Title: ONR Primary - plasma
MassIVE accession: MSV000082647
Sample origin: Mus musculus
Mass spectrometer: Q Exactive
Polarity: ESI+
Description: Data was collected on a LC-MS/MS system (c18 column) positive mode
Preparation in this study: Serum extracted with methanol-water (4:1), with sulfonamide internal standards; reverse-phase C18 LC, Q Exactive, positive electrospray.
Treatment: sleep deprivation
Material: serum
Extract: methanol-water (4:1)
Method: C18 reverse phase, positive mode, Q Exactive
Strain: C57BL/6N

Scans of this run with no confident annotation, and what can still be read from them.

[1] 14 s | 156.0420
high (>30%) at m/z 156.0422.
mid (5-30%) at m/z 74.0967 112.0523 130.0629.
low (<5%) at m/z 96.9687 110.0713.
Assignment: Mass differences fit CO2 to 112.0523, C3H9N to 96.9687. No formula scored well. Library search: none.

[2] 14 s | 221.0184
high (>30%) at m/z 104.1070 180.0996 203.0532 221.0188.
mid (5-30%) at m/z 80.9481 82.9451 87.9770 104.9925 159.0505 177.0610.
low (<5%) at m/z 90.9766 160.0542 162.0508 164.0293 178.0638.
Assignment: Ion formula C5H11NaO6P+; adduct and structure open. Possibly formed in the source. Some main peaks are unassigned, so the spectrum may be mixed.

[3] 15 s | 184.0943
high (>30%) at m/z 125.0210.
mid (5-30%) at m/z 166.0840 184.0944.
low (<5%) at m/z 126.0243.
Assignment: Ion formula C7H15NNaO3+; adduct and structure open. A better scan would help confirm this. (p = 0.92).
Candidates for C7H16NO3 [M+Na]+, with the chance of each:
  Carnitine, C[N+](C)(C)CC(O)CC(=O)O (0.36)
  something else (0.64)
Peak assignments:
  125.0210: C4H6NaO3+ (C3H9N lost)
  166.0840: C7H13NNaO2+ (H2O lost)
  184.0944: C7H15NNaO3+ (precursor)
